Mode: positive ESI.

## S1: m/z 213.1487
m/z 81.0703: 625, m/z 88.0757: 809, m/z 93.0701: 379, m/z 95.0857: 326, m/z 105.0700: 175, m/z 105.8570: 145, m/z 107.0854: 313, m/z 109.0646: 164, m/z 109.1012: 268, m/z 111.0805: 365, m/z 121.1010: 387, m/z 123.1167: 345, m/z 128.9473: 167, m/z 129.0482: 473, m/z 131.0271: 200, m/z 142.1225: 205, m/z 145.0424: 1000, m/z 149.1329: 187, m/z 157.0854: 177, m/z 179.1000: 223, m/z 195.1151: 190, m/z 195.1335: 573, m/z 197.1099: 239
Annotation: Mass differences fit C4H8 to 157.0854, CH2O2 + H2O to 149.1329. By mass alone: 149.1329 C11H17+, 142.1225 C8H16NO+, 123.1167 C9H15+, 121.1010 C9H13+, 111.0805 C7H11O+, 109.1012 C8H13+, 109.0646 C7H9O+, 107.0854 C8H11+, 95.0857 C7H11+, 93.0701 C7H9+, 81.0703 C6H9+. Formula: undetermined. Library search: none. Retention time: 10.6 min.

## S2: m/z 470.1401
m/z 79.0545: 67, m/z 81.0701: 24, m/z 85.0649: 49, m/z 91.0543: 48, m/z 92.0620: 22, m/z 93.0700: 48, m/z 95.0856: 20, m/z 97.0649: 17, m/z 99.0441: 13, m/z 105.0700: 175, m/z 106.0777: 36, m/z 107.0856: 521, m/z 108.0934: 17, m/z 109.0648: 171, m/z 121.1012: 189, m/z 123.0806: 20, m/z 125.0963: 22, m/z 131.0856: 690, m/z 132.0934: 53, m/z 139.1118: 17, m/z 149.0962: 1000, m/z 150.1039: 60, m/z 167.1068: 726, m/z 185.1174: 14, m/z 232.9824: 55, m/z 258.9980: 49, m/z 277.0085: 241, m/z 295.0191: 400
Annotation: By mass alone: 149.0962 C10H13O+, 131.0856 C10H11+, 121.1012 C9H13+, 109.0648 C7H9O+, 107.0856 C8H11+, 105.0700 C8H9+, 79.0545 C6H7+. Ranked ion formulas (unconfirmed): C28H21FNO5+, score 0.50. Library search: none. Retention time: 10.7 min.

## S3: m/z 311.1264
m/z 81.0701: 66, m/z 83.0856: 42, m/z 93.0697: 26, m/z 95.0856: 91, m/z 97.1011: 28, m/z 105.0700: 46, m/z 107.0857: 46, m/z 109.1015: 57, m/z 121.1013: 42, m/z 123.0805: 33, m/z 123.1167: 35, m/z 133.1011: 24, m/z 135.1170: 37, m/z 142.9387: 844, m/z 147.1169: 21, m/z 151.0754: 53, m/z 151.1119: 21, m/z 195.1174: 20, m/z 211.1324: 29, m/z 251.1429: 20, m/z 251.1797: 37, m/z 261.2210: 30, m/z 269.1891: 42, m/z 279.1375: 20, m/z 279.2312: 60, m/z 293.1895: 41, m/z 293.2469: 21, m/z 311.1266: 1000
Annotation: By mass alone: 109.1015 C8H13+, 107.0857 C8H11+, 105.0700 C8H9+, 95.0856 C7H11+, 81.0701 C6H9+. Formula: undetermined. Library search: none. Retention time: 10.7 min.

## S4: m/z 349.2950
m/z 81.0701: 47 = C6H9+, m/z 83.0856: 93 = C6H11+, m/z 85.1014: 591 = C6H13+, m/z 87.0443: 79 = C4H7O2+, m/z 87.0805: 95 = C5H11O+, m/z 89.0599: 1000, m/z 95.0857: 47 = C7H11+, m/z 97.1014: 37, m/z 99.1170: 33, m/z 103.0753: 91 = C5H11O2+, m/z 107.0704: 35, m/z 109.1014: 38, m/z 129.0912: 23, m/z 131.1067: 116 = C7H15O2+, m/z 133.0860: 40, m/z 141.1637: 45 = C10H21+, m/z 147.1018: 30, m/z 149.0230: 32, m/z 151.1122: 28, m/z 185.1913: 25, m/z 189.1277: 23, m/z 229.2168: 58 = C14H29O2+, m/z 243.2325: 56 = C15H31O2+, m/z 249.0689: 22, m/z 249.1488: 44, m/z 287.2581: 35, m/z 308.2121: 32, m/z 349.2941: 39 = precursor
Annotation: C19H41O5+; most likely C19H40O5 as [M+H]+. No structure assigned. Retention time: 10.7 min.
Structure candidates for C19H40O5 [M+H]+, most likely first: CCCCCCCCCCOCCOCCOCCOCC(C)O (in silico) 0.08; CCCCCCCCCCOCC(C)OCCOCCOCCO (in silico) 0.03; CCCCCCCCCCOCCOCCOCCOCCCO (in silico) 0.03; something else 0.86

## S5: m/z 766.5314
m/z 85.1015: 134 = C6H13+, m/z 87.0441: 261 = C4H7O2+, m/z 89.0599: 1000 = C4H9O2+, m/z 119.0855: 42 = C9H11+, m/z 121.0648: 163 = C8H9O+, m/z 123.0803: 27, m/z 131.0702: 95 = C6H11O3+, m/z 133.0860: 628 = C6H13O3+, m/z 135.0803: 42 = C9H11O+, m/z 147.0804: 92 = C10H11O+, m/z 149.0965: 111 = C10H13O+, m/z 163.1117: 52 = C11H15O+, m/z 165.0911: 65 = C10H13O2+, m/z 175.0964: 72 = C8H15O4+, m/z 175.8307: 22, m/z 177.1124: 121 = C8H17O4+, m/z 193.1231: 40, m/z 196.8275: 22, m/z 209.1156: 27, m/z 235.1333: 23, m/z 247.2064: 192 = C17H27O+, m/z 273.2218: 40 = C19H29O+, m/z 289.2514: 28, m/z 291.2320: 229 = C19H31O2+, m/z 311.1284: 104 = C19H19O4+, m/z 335.2589: 43 = C21H35O3+, m/z 438.7104: 28, m/z 535.0743: 25
Annotation: Tentatively CCCCCCCCCc1ccc(OCCOCCOCCOCCOCCOCCOCCOCCOCCOCCOCCOCCO)cc1 or a related isomer (C39H72O13, [M+NH4]+). Retention time: 10.7 min.
Structure candidates for C39H72O13 [M+NH4]+, most likely first: CCCCCCCCCc1ccc(OCCOCCOCCOCCOCCOCCOCCOCCOCCOCCOCCOCCO)cc1 0.33; CCCCCCC(C)(C)c1ccc(OCCOCCOCCOCCOCCOCCOCCOCCOCCOCCOCCOCCO)cc1 0.04; something else 0.63

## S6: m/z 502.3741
m/z 87.0442: 76 = C4H7O2+, m/z 89.0599: 1000, m/z 93.0701: 84 = C7H9+, m/z 95.0857: 25, m/z 107.0855: 63 = C8H11+, m/z 119.0857: 31, m/z 121.0649: 554 = C8H9O+, m/z 121.1012: 32, m/z 131.0856: 25, m/z 133.0860: 689, m/z 135.0807: 40 = C9H11O+, m/z 147.0806: 118 = C10H11O+, m/z 149.0963: 64 = C10H13O+, m/z 163.0756: 31, m/z 163.1118: 56 = C11H15O+, m/z 165.0912: 430 = C10H13O2+, m/z 167.1069: 62 = C10H15O2+, m/z 177.1125: 176, m/z 191.1062: 32, m/z 199.1325: 44 = C11H19O3+, m/z 209.1175: 140 = C12H17O3+, m/z 247.2058: 279 = C17H27O+, m/z 271.1533: 49, m/z 291.2321: 390, m/z 315.1812: 31, m/z 335.2589: 61, m/z 359.2069: 541 = C18H31O7+, m/z 485.3481: 367 = C27H49O7+ (loss of NH3)
Annotation: Tentatively CCCCCCCCCc1ccc(OCCOCCOCCOCCOCCOCCO)cc1 or a related isomer (C27H48O7, [M+NH4]+). Class: Benzene and substituted derivatives. Retention time: 10.7 min.
Structure candidates for C27H48O7 [M+NH4]+, most likely first: CCCCCCC(C)(C)c1ccc(OCCOCCOCCOCCOCCOCCO)cc1 0.21; CCCCCCCCCc1ccc(OCCOCCOCCOCCOCCOCCO)cc1 0.14; something else 0.65

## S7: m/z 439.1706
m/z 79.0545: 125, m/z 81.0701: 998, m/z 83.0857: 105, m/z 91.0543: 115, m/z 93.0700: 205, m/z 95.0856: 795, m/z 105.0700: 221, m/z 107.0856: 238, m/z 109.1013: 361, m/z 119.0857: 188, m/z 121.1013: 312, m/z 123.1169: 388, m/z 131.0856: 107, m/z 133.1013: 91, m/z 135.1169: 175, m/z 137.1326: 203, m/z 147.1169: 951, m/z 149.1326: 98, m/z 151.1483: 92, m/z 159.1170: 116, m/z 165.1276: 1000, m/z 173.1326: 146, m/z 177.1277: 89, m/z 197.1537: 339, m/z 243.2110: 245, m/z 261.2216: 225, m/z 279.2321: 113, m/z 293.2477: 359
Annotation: By mass alone: 173.1326 C13H17+, 165.1276 C11H17O+, 159.1170 C12H15+, 151.1483 C11H19+, 149.1326 C11H17+, 147.1169 C11H15+, 137.1326 C10H17+, 135.1169 C10H15+, 133.1013 C10H13+, 131.0856 C10H11+, 123.1169 C9H15+, 121.1013 C9H13+, 119.0857 C9H11+, 109.1013 C8H13+, 107.0856 C8H11+, 105.0700 C8H9+, 95.0856 C7H11+, 93.0700 C7H9+, 91.0543 C7H7+, 83.0857 C6H11+, 81.0701 C6H9+, 79.0545 C6H7+. Ranked ion formulas (unconfirmed): C32H23O2+, score 0.09. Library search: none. Retention time: 10.7 min.

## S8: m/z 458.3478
m/z 81.0702: 22, m/z 85.1012: 18, m/z 87.0443: 40, m/z 89.0599: 768, m/z 91.0542: 23, m/z 93.0700: 103 = C7H9+, m/z 95.0493: 25, m/z 95.0856: 29, m/z 107.0856: 28, m/z 119.0493: 18, m/z 119.0856: 24, m/z 121.0649: 745 = C8H9O+, m/z 133.0861: 564, m/z 135.0804: 35, m/z 147.0806: 93 = C10H11O+, m/z 149.0963: 34, m/z 163.1120: 44 = C11H15O+, m/z 165.0913: 484 = C10H13O2+, m/z 167.1067: 19, m/z 177.1126: 84, m/z 209.1174: 203 = C12H17O3+, m/z 227.1278: 55 = C12H19O4+, m/z 247.2059: 171 = C17H27O+, m/z 271.1534: 39, m/z 291.2322: 199, m/z 315.1806: 1000 = C16H27O6+, m/z 335.2587: 25, m/z 441.3214: 303 = C25H45O6+ (loss of NH3)
Annotation: Tentatively CCCCCCCCCc1ccc(OCCOCCOCCOCCOCCO)cc1 or a related isomer (C25H44O6, [M+NH4]+). Class: Benzene and substituted derivatives. Retention time: 10.7 min.
Structure candidates for C25H44O6 [M+NH4]+, most likely first: CCCCCCC(C)(C)c1ccc(OCCOCCOCCOCCOCCO)cc1 0.28; CCCCCCCCCc1ccc(OCCOCCOCCOCCOCCO)cc1 0.14; something else 0.58

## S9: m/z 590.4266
m/z 85.1014: 225 = C6H13+, m/z 87.0442: 155 = C4H7O2+, m/z 89.0598: 1000, m/z 91.0543: 22, m/z 93.0700: 37, m/z 121.0648: 273 = C8H9O+, m/z 131.0704: 52 = C6H11O3+, m/z 133.0860: 679, m/z 135.0805: 30, m/z 147.0805: 109 = C10H11O+, m/z 149.0963: 56 = C10H13O+, m/z 163.1119: 33, m/z 165.0912: 177 = C10H13O2+, m/z 175.0966: 23, m/z 177.1126: 156, m/z 177.1275: 31, m/z 191.1068: 31, m/z 193.1225: 22, m/z 209.1173: 61 = C12H17O3+, m/z 221.1375: 28, m/z 235.1330: 23, m/z 247.2058: 289 = C17H27O+, m/z 273.2213: 29, m/z 291.2321: 401 = C19H31O2+, m/z 335.2583: 61, m/z 447.2593: 77 = C22H39O9+, m/z 573.4000: 140 = C31H57O9+ (loss of NH3), m/z 590.4269: 42 = precursor
Annotation: Tentatively CCCCCCCCCc1ccc(OCCOCCOCCOCCOCCOCCOCCOCCO)cc1 or a related isomer (C31H56O9, [M+NH4]+). Retention time: 10.7 min.
Structure candidates for C31H56O9 [M+NH4]+, most likely first: CCCCCCCCCc1ccc(OCCOCCOCCOCCOCCOCCOCCOCCO)cc1 0.30; CCCCCCC(C)(C)c1ccc(OCCOCCOCCOCCOCCOCCOCCOCCO)cc1 0.20; something else 0.50

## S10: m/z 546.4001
m/z 85.1014: 242 = C6H13+, m/z 87.0442: 104 = C4H7O2+, m/z 89.0598: 1000, m/z 91.0543: 22, m/z 93.0700: 44 = C7H9+, m/z 121.0649: 365 = C8H9O+, m/z 131.0704: 31, m/z 133.0860: 652, m/z 135.0804: 48 = C9H11O+, m/z 135.1169: 20, m/z 147.0806: 95 = C10H11O+, m/z 149.0963: 31, m/z 163.1119: 75 = C11H15O+, m/z 165.0912: 238 = C10H13O2+, m/z 177.1124: 162, m/z 191.1068: 31, m/z 209.1174: 107 = C12H17O3+, m/z 211.1327: 22, m/z 221.1379: 22, m/z 247.2058: 277 = C17H27O+, m/z 273.2214: 23, m/z 291.2321: 341 = C19H31O2+, m/z 315.1803: 35, m/z 335.2582: 72, m/z 359.2076: 21, m/z 403.2331: 172 = C20H35O8+, m/z 529.3740: 177 = C29H53O8+ (loss of NH3), m/z 546.4012: 29 = precursor
Annotation: Tentatively CCCCCCCCCc1ccc(OCCOCCOCCOCCOCCOCCOCCO)cc1 or a related isomer (C29H52O8, [M+NH4]+). Retention time: 10.7 min.
Structure candidates for C29H52O8 [M+NH4]+, most likely first: CCCCCCCCCc1ccc(OCCOCCOCCOCCOCCOCCOCCO)cc1 0.22; CCCCCCC(C)(C)c1ccc(OCCOCCOCCOCCOCCOCCOCCO)cc1 0.18; something else 0.60

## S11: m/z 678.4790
m/z 85.1014: 179 = C6H13+, m/z 87.0443: 206 = C4H7O2+, m/z 89.0599: 1000 = C4H9O2+, m/z 93.0700: 24, m/z 119.0492: 23, m/z 121.0649: 187 = C8H9O+, m/z 131.0707: 63 = C6H11O3+, m/z 133.0860: 660 = C6H13O3+, m/z 135.0806: 67 = C9H11O+, m/z 147.0807: 110 = C10H11O+, m/z 149.0963: 86 = C10H13O+, m/z 163.1119: 55 = C11H15O+, m/z 165.0912: 89 = C10H13O2+, m/z 175.0971: 51 = C8H15O4+, m/z 177.1124: 169 = C8H17O4+, m/z 191.1066: 36, m/z 193.1219: 21, m/z 209.1169: 37, m/z 235.1328: 23, m/z 247.2059: 208 = C17H27O+, m/z 255.1595: 18, m/z 273.2218: 33, m/z 291.2322: 313 = C19H31O2+, m/z 317.2465: 25, m/z 335.2591: 46 = C21H35O3+, m/z 535.3104: 25, m/z 661.4542: 64 = C35H65O11+ (loss of NH3), m/z 678.4786: 41 = precursor
Annotation: Tentatively CCCCCCCCCc1ccc(OCCOCCOCCOCCOCCOCCOCCOCCOCCOCCO)cc1 or a related isomer (C35H64O11, [M+NH4]+). Retention time: 10.7 min.
Structure candidates for C35H64O11 [M+NH4]+, most likely first: CCCCCCCCCc1ccc(OCCOCCOCCOCCOCCOCCOCCOCCOCCOCCO)cc1 0.18; CCCCCCC(C)(C)c1ccc(OCCOCCOCCOCCOCCOCCOCCOCCOCCOCCO)cc1 0.14; CC(C)CC(C)CC(C)c1ccc(OCCOCCOCCOCCOCCOCCOCCOCCOCCOCCO)cc1 0.06; something else 0.62

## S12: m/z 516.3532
m/z 85.1014: 148 = C6H13+, m/z 87.0443: 547 = C4H7O2+, m/z 89.0599: 211, m/z 93.0700: 48 = C7H9+, m/z 103.0391: 1000 = C4H7O3+, m/z 103.0753: 40, m/z 121.0649: 253 = C8H9O+, m/z 131.0704: 429 = C6H11O3+, m/z 133.0649: 38, m/z 133.0861: 167, m/z 135.0806: 224 = C9H11O+, m/z 147.0654: 100 = C6H11O4+, m/z 147.0800: 48 = C10H11O+, m/z 149.0963: 76 = C10H13O+, m/z 165.0912: 267 = C10H13O2+, m/z 175.0971: 111 = C8H15O4+, m/z 177.0910: 53 = C11H13O2+, m/z 179.1069: 177 = C11H15O2+, m/z 209.1175: 102 = C12H17O3+, m/z 221.1174: 157 = C13H17O3+, m/z 235.1174: 64 = C10H19O6+, m/z 241.1437: 348 = C13H21O4+, m/z 247.2058: 133 = C17H27O+, m/z 271.1547: 42 = C14H23O5+, m/z 291.2320: 226 = C19H31O2+, m/z 309.1699: 77, m/z 373.1862: 317 = C18H29O8+, m/z 516.3531: 59 = precursor
Annotation: Tentatively CCCCCCCCCc1ccc(OCCOCCOCCOCCOCCOCC(=O)O)cc1 or a related isomer (C27H46O8, [M+NH4]+). Retention time: 10.7 min.
Structure candidates for C27H46O8 [M+NH4]+, most likely first: CCCCCCCCCc1ccc(OCCOCCOCCOCCOCCOCC(=O)O)cc1 0.42; CCC(C)CCC(CC)c1ccc(OCCOCCOCCOCCOCCOCC(=O)O)cc1 0.08; something else 0.50

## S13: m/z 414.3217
m/z 85.1014: 110 = C6H13+, m/z 87.0442: 12, m/z 89.0599: 442, m/z 91.0542: 17, m/z 93.0701: 77 = C7H9+, m/z 95.0493: 27, m/z 119.0492: 14, m/z 119.0858: 14, m/z 121.0649: 621 = C8H9O+, m/z 133.0861: 220, m/z 135.0805: 15, m/z 147.0807: 52 = C10H11O+, m/z 163.1118: 15, m/z 165.0913: 431 = C10H13O2+, m/z 177.1123: 52, m/z 183.1017: 43 = C10H15O3+, m/z 209.1175: 118 = C12H17O3+, m/z 227.1282: 30, m/z 247.2058: 48, m/z 271.1544: 1000 = C14H23O5+, m/z 291.2322: 47, m/z 397.2952: 83 = C23H41O5+ (loss of NH3)
Annotation: C23H44NO5+; most likely C23H40O5 as [M+NH4]+. No structure assigned. Retention time: 10.7 min.
Structure candidates for C23H40O5 [M+NH4]+, most likely first: CCCCCCC(C)(C)c1ccc(OCCOCCOCCOCCO)cc1 0.30; something else 0.70

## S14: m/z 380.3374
m/z 83.0857: 41 = C6H11+, m/z 85.1014: 344 = C6H13+, m/z 87.0442: 26, m/z 89.0599: 1000, m/z 93.0699: 13, m/z 95.0855: 22, m/z 97.1015: 52 = C7H13+, m/z 99.0804: 12, m/z 99.1171: 36, m/z 103.0754: 21, m/z 107.0705: 74 = C4H11O3+, m/z 109.1012: 20, m/z 111.1169: 68 = C8H15+, m/z 113.1327: 11, m/z 121.1014: 15, m/z 133.0860: 584, m/z 135.1171: 12, m/z 147.1171: 12, m/z 151.0965: 97 = C6H15O4+, m/z 153.1280: 13, m/z 177.1124: 133, m/z 195.1229: 929 = C8H19O5+, m/z 199.1332: 16, m/z 199.1699: 17, m/z 201.0911: 28, m/z 309.2419: 18, m/z 312.1293: 17, m/z 363.3109: 806 = C20H43O5+ (loss of NH3)
Annotation: Likely 3,6,9,12-Tetraoxatetracosan-1-ol, CCCCCCCCCCCCOCCOCCOCCOCCO or a close isomer (C20H42O5, [M+NH4]+). Class: Organooxygen compounds. Retention time: 10.8 min.
Structure candidates for C20H42O5 [M+NH4]+, most likely first: 3,6,9,12-Tetraoxatetracosan-1-ol, CCCCCCCCCCCCOCCOCCOCCOCCO 0.83; 2-[2-[2-[2-(3-methylundecoxy)ethoxy]ethoxy]ethoxy]ethanol, CCCCCCCCC(C)CCOCCOCCOCCOCCO 0.06; something else 0.11

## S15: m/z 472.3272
m/z 81.0701: 161 = C6H9+, m/z 87.0443: 511 = C4H7O2+, m/z 89.0600: 340, m/z 93.0699: 149 = C7H9+, m/z 97.0649: 213 = C6H9O+, m/z 103.0391: 663 = C4H7O3+, m/z 105.0699: 156 = C8H9+, m/z 107.0857: 253 = C8H11+, m/z 109.1013: 151 = C8H13+, m/z 121.0650: 395 = C8H9O+, m/z 121.1013: 176 = C9H13+, m/z 125.0963: 143 = C8H13O+, m/z 131.0854: 180 = C10H11+, m/z 135.0807: 398 = C9H11O+, m/z 149.0963: 370 = C10H13O+, m/z 159.1169: 312 = C12H15+, m/z 163.1330: 142 = C8H19O3+, m/z 165.0912: 249 = C10H13O2+, m/z 179.1070: 146 = C11H15O2+, m/z 191.1072: 147 = C12H15O2+, m/z 197.1176: 310 = C11H17O3+, m/z 209.1172: 601 = C12H17O3+, m/z 219.1022: 170 = C13H15O3+, m/z 237.1122: 1000 = C13H17O4+, m/z 265.1802: 140 = C16H25O3+, m/z 293.1761: 680, m/z 329.1601: 241 = C16H25O7+, m/z 409.2979: 339
Annotation: Ion formula probably C25H46NO7+. Retention time: 10.8 min.
Structure candidates for C25H42O7 [M+NH4]+, most likely first: GEX1Q1, COC(C(C)O)C(C)C1OC1(C)CC(C)C=CC=C(C)C1OC(CC(=O)O)CC(O)C1C 0.13; GEX1Q2, COC(C(C)O)C(C)C1OC1(C)CC(C)(O)C=CC=C(C)C1OC(CC(=O)O)CCC1C 0.04; something else 0.83

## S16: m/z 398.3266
m/z 83.0857: 63 = C6H11+, m/z 85.1014: 281 = C6H13+, m/z 86.1047: 69, m/z 89.0599: 786, m/z 90.0632: 181, m/z 91.0543: 59 = C7H7+, m/z 93.0701: 157 = C7H9+, m/z 94.0734: 58, m/z 95.0857: 56 = C7H11+, m/z 107.0856: 65 = C8H11+, m/z 121.0649: 1000 = C8H9O+, m/z 122.0682: 438, m/z 133.0861: 328, m/z 134.0894: 117, m/z 147.0802: 87 = C10H11O+, m/z 148.0836: 70, m/z 163.0760: 114 = C10H11O2+, m/z 165.0912: 529 = C10H13O2+, m/z 166.0947: 326, m/z 209.1178: 108 = C12H17O3+, m/z 210.1202: 84, m/z 212.1647: 54 = C12H22NO2+, m/z 227.1281: 211 = C12H19O4+, m/z 248.2095: 55, m/z 271.1545: 323, m/z 272.1579: 519, m/z 292.2357: 70, m/z 398.3247: 162 = precursor
Annotation: Ion formula probably C23H44NO4+. A better scan would help confirm this. Retention time: 10.8 min.

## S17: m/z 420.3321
m/z 81.0700: 29, m/z 83.0857: 25, m/z 89.0598: 14, m/z 95.0855: 37, m/z 99.0806: 19, m/z 101.0597: 13, m/z 103.0389: 25, m/z 107.0856: 18, m/z 109.1014: 106 = C8H13+, m/z 111.0807: 13, m/z 135.1170: 10, m/z 155.1071: 33, m/z 171.1380: 12, m/z 173.1176: 54 = C9H17O3+, m/z 185.1177: 33, m/z 187.0965: 13, m/z 199.1332: 59 = C11H19O3+, m/z 199.1689: 35, m/z 209.1906: 13, m/z 213.1487: 1000 = C12H21O3+, m/z 227.1642: 121 = C13H23O3+, m/z 302.2325: 10, m/z 303.2177: 119 = C16H31O5+, m/z 311.1270: 18
Annotation: C22H46NO6+; most likely C22H42O6 as [M+NH4]+. No structure assigned. Class: Fatty Acyls. Retention time: 10.8 min.

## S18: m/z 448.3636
m/z 81.0700: 31, m/z 83.0858: 49 = C6H11+, m/z 85.0650: 32, m/z 89.0600: 27, m/z 93.0699: 31, m/z 95.0855: 70 = C7H11+, m/z 103.0753: 49 = C5H11O2+, m/z 105.0700: 25, m/z 107.0858: 25, m/z 109.1013: 39, m/z 111.0079: 42 = C5H3O3+, m/z 129.0183: 1000 = C5H5O4+, m/z 139.0027: 225, m/z 157.0134: 764, m/z 173.1175: 46 = C9H17O3+, m/z 175.0241: 25, m/z 185.0812: 692 = C9H13O4+, m/z 185.1174: 606 = C10H17O3+, m/z 213.0759: 158, m/z 213.1488: 141 = C12H21O3+, m/z 217.0345: 291, m/z 237.1494: 38, m/z 259.1544: 310, m/z 269.1387: 27, m/z 273.0974: 143, m/z 303.2208: 100, m/z 329.1595: 101, m/z 361.2244: 60
Annotation: Ion formula probably C24H50NO6+. Another ion of the same compound would help confirm this. Retention time: 10.9 min.

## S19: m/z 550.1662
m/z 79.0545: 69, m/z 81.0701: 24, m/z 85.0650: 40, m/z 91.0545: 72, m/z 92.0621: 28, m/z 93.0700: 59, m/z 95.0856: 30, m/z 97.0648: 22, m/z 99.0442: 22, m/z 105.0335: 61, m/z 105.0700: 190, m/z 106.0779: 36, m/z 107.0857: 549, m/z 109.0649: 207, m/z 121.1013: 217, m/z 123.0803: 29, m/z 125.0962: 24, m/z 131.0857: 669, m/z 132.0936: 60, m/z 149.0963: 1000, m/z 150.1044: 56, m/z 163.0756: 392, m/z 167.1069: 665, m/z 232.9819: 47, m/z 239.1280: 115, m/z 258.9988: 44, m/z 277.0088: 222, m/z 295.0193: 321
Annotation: By mass alone: 167.1069 C10H15O2+, 149.0963 C10H13O+, 131.0857 C10H11+, 121.1013 C9H13+, 109.0649 C7H9O+, 107.0857 C8H11+, 105.0700 C8H9+, 93.0700 C7H9+, 91.0545 C7H7+, 79.0545 C6H7+. Ranked ion formulas (unconfirmed): C20H34NNaO13P+, score 0.23. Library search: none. Retention time: 10.9 min.

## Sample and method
Source given for the study: environmental samples
Mass spectrometer: Q Exactive
Setting: coral reef
Material: reef water dissolved organic matter
Title: Moorea2021 Diel PearlJam Recharge
